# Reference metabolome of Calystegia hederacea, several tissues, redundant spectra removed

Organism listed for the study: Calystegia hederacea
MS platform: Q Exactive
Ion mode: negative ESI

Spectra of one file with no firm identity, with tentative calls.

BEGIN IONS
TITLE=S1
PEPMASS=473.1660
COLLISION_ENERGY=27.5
59.0138 43 C2H3O2-
71.0138 11 C3H3O2-
73.0295 5 C3H5O2-
89.0244 7 C3H5O3-
101.0246 8 C4H5O3-
113.0245 5 C5H5O3-
132.0218 15
134.0373 28 C8H6O2-•
160.0165 81
175.0399 94 C10H7O3-
193.0505 42 C10H9O4-
235.0609 18 C12H11O5-
429.1761 12
473.1660 100 C21H29O12- (precursor)
END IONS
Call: [M-H]- of C21H30O12; a weak lead is 6-Feruloylglucose 2,3,4-trihydroxy-3-methylbutylglycoside, COc1cc(C=CC(=O)OCC2OC(OCC(O)C(C)(O)CO)C(O)C(O)C2O)ccc1O or something close to it. Likely class: Fatty Acyls. Confidence 0.52.
Structure candidates for C21H30O12 [M-H]-, most likely first: 6-Feruloylglucose 2,3,4-trihydroxy-3-methylbutylglycoside, COc1cc(C=CC(=O)OCC2OC(OCC(O)C(C)(O)CO)C(O)C(O)C2O)ccc1O, p=0.07; COc1cc(C=CC(=O)OCC2OC(OCC(C)(O)C(O)CO)C(O)C(O)C2O)ccc1O (in silico), p=0.03; something else, p=0.90

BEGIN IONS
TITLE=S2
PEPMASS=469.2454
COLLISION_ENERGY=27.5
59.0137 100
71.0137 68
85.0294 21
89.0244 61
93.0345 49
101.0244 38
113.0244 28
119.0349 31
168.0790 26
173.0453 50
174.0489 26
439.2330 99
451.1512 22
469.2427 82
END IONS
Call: By mass alone: 113.0244 C5H5O3-, 101.0244 C4H5O3-, 93.0345 C6H5O-, 89.0244 C3H5O3-, 85.0294 C4H5O2-, 71.0137 C3H3O2-, 59.0137 C2H3O2-. Formula: undetermined. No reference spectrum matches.

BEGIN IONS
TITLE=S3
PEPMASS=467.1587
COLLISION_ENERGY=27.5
96.9601 100 HO4S-
467.1586 60 C19H31O11S- (precursor)
END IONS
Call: Ion formula probably C19H31O11S-. Confidence 0.60.

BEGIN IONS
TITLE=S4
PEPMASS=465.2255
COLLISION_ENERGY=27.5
78.9589 52 O3P-
96.9696 6 H2O4P-
152.9957 100 C3H6O5P-
171.0063 4 C3H8O6P-
465.2251 20 C21H38O9P- (precursor)
END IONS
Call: Probably LPA 18:2;O2, C21H39O9P, as [M-H]-. Confidence 0.88.

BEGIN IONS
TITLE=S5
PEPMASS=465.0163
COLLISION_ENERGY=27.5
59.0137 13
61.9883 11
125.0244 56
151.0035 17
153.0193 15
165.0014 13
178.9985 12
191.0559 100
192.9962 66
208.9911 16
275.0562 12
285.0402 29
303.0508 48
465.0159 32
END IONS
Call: By mass alone: 125.0244 C6H5O3-, 59.0137 C2H3O2-. Formula: undetermined. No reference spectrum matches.

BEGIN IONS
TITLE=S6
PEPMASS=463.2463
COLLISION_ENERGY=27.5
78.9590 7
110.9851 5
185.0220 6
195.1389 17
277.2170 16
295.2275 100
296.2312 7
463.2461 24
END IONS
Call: Ion C22H40O8P-, likely [M-H]- of C22H41O8P; structure open.

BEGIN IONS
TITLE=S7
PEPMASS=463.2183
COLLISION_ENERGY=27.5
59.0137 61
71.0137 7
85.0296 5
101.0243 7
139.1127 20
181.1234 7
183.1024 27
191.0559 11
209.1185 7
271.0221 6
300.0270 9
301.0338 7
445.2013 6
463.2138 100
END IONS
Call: Precursor loses C12H20O10 to 139.1127. By mass alone: 101.0243 C4H5O3-, 85.0296 C4H5O2-, 71.0137 C3H3O2-, 59.0137 C2H3O2-. Formula: undetermined. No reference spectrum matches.

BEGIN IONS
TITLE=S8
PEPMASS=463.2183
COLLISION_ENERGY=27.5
59.0137 5 C2H3O2-
83.0502 4 C5H7O-
209.1180 100 C12H17O3-
210.1213 5
227.1286 17 C12H19O4-
253.0925 13
END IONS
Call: Ion C21H35O11-, likely [M-H]- of C21H36O11; structure open. Confidence 0.86.

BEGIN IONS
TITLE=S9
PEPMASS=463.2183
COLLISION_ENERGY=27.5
59.0138 100 C2H3O2-
71.0138 39 C3H3O2-
73.0294 8 C3H5O2-
85.0295 10 C4H5O2-
89.0244 19 C3H5O3-
96.9600 9
101.0242 19 C4H5O3-
113.0245 12 C5H5O3-
161.0456 27 C6H9O5-
179.0562 8 C6H11O6-
205.1231 29 C13H17O2-
223.1336 52 C13H19O3-
241.1443 52 C13H21O4-
403.1967 14
END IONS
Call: Ion C21H35O11-, likely [M+CH3COO]- of C19H32O9; structure open. Confidence 0.80.

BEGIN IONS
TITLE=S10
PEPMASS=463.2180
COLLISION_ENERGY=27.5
59.0137 8 C2H3O2-
83.0502 5 C5H7O-
101.0244 4 C4H5O3-
163.1126 4 C11H15O-
209.1180 100 C12H17O3-
210.1212 5
227.1286 18 C12H19O4-
253.0925 14
271.0244 4
300.0269 5
301.0344 5
END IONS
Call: Ion C21H35O11-, likely [M-H]- of C21H36O11; structure open. Confidence 0.85.

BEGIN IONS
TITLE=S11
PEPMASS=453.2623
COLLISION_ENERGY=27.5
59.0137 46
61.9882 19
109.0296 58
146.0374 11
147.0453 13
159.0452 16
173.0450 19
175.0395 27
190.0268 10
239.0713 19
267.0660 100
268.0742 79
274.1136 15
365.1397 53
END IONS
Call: By mass alone: 109.0296 C6H5O2-, 59.0137 C2H3O2-. Formula: undetermined. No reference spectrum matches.

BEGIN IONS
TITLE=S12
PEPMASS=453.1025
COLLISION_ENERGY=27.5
78.9590 100 O3P-
110.8991 61
110.9852 100 CH4O4P-
END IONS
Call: Ion C13H26O15P-, likely [M-H]- of C13H27O15P; structure open. Confidence 0.79.

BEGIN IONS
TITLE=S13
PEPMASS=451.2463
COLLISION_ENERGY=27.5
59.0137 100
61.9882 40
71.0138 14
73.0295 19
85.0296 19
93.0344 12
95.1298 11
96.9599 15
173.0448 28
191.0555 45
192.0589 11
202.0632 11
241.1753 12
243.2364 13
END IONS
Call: By mass alone: 93.0344 C6H5O-, 85.0296 C4H5O2-, 73.0295 C3H5O2-, 71.0138 C3H3O2-, 59.0137 C2H3O2-. Formula: undetermined. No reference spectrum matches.

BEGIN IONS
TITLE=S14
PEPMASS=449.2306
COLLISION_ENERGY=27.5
78.9590 53 O3P-
93.0345 4 C6H5O-
96.9696 6 H2O4P-
152.9957 100 C3H6O5P-
171.0064 4 C3H8O6P-
173.0453 7 C7H9O5-
449.2292 16 C21H38O8P- (precursor)
END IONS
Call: A weak lead: LPA 18:2;O, C21H39O8P, [M-H]-. Confidence 0.94.

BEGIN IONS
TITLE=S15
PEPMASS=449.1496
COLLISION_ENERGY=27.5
59.0137 3 C2H3O2-
62.9641 26
78.9590 59 O3P-
80.9746 30 H2O3P-
93.0345 9 C6H5O-
149.0008 17 C4H6O4P-
152.9959 2 C3H6O5P-
173.0454 10 C7H9O5-
191.0562 5
205.1596 7 C14H21O-
242.9820 5
355.1676 19
385.1780 21
449.1492 100 C19H31O8P2- (precursor)
END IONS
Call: Ion C19H31O8P2-, likely [M-H]- of C19H32O8P2; structure open. Confidence 0.70.

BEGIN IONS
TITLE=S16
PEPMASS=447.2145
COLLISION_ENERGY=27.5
78.9590 52 O3P-
96.9696 6 H2O4P-
152.9957 100 C3H6O5P-
171.0062 4 C3H8O6P-
271.0244 5
300.0271 7
301.0346 6
447.2149 12 C21H36O8P- (precursor)
END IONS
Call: Probably LPA 18:3;O, C21H37O8P, as [M-H]-. Confidence 0.80.

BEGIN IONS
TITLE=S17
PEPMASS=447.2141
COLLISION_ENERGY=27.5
59.0138 7 C2H3O2-
78.9590 56 O3P-
96.9695 6 H2O4P-
152.9957 100 C3H6O5P-
171.0063 5 C3H8O6P-
211.1340 6 C12H19O3-
255.0301 5
271.0243 8
300.0274 11
301.0351 7
447.2144 12 C21H36O8P- (precursor)
END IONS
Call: Probably LPA 18:3;O, C21H37O8P, as [M-H]-. Confidence 0.79.

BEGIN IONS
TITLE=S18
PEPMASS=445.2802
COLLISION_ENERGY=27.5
59.0137 100 C2H3O2-
78.9590 6
96.9600 6
152.9958 8
311.2227 14 C18H31O4-
END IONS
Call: Ion formula probably C23H41O8-. Confidence 0.73.

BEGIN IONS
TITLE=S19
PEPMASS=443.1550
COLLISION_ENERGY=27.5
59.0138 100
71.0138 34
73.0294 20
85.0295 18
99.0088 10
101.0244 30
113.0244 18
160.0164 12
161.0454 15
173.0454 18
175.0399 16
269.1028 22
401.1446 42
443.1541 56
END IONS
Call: Precursor loses C2H2O to 401.1446. By mass alone: 113.0244 C5H5O3-, 101.0244 C4H5O3-, 99.0088 C4H3O3-, 85.0295 C4H5O2-, 73.0294 C3H5O2-, 71.0138 C3H3O2-, 59.0138 C2H3O2-. Formula: undetermined. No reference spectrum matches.

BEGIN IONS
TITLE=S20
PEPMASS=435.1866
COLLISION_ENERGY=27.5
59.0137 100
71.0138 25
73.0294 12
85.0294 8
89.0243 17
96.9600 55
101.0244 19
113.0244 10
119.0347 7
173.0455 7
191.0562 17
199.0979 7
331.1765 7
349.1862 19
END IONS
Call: Precursor loses C3H2O3 to 349.1862. By mass alone: 113.0244 C5H5O3-, 101.0244 C4H5O3-, 89.0243 C3H5O3-, 85.0294 C4H5O2-, 73.0294 C3H5O2-, 71.0138 C3H3O2-, 59.0137 C2H3O2-. Formula: undetermined. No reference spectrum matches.

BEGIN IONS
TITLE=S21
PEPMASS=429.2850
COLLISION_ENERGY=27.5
59.0137 100 C2H3O2-
295.2274 14
END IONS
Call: Ion formula probably C23H41O7-. Confidence 0.67.

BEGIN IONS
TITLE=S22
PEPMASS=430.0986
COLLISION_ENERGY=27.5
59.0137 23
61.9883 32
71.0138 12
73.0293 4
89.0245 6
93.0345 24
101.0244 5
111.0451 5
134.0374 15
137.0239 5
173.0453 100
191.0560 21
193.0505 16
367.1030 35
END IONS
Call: By mass alone: 111.0451 C6H7O2-, 101.0244 C4H5O3-, 93.0345 C6H5O-, 89.0245 C3H5O3-, 71.0138 C3H3O2-, 59.0137 C2H3O2-. Formula: undetermined. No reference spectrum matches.

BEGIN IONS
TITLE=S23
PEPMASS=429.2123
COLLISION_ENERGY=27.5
59.0138 100 C2H3O2-
71.0138 11 C3H3O2-
89.0244 17 C3H5O3-
101.0244 7 C4H5O3-
113.0244 5 C5H5O3-
119.0350 6 C4H7O4-
179.0558 4 C6H11O6-
END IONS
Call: Ion C21H33O9-, likely [M-H]- of C21H34O9; structure open. Confidence 0.74.

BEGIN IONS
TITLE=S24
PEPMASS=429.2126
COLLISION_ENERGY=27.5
59.0137 100 C2H3O2-
END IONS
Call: Ion C21H33O9-, likely [M-H]- of C21H34O9; structure open. Confidence 0.72.

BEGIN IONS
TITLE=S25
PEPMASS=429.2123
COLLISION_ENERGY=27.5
59.0137 100 C2H3O2-
END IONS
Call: Ion C21H33O9-, likely [M-H]- of C21H34O9; structure open. Confidence 0.72.

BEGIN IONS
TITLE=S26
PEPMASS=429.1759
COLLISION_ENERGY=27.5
59.0137 55 C2H3O2-
71.0138 43 C3H3O2-
73.0294 21 C3H5O2-
85.0296 22 C4H5O2-
101.0244 46 C4H5O3-
135.1180 24 C10H15-
161.0453 19 C6H9O5-
161.0970 29 C11H13O-
173.0454 52 C7H9O5-
179.1076 100 C11H15O2-
223.0821 81 C8H15O7-
227.0349 20 C13H7O4-
255.0298 22
285.0397 16
END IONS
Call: Ion formula probably C20H29O10-. Confidence 0.78.

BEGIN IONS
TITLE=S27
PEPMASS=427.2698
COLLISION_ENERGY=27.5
59.0138 100 C2H3O2-
293.2120 6 C18H29O3-
END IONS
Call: Ion formula probably C23H39O7-. Confidence 0.68.

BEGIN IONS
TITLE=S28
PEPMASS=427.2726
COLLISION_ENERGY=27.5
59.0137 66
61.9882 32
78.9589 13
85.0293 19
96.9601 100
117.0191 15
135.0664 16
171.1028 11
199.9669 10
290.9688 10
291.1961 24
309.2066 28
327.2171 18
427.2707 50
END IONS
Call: By mass alone: 171.1028 C9H15O3-, 85.0293 C4H5O2-, 59.0137 C2H3O2-. Formula: undetermined. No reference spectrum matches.

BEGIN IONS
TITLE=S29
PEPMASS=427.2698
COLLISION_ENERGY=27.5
59.0138 100 C2H3O2-
235.1700 4 C15H23O2-
275.2012 9
293.2123 4 C18H29O3-
END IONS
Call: Ion formula probably C23H39O7-. Confidence 0.67.
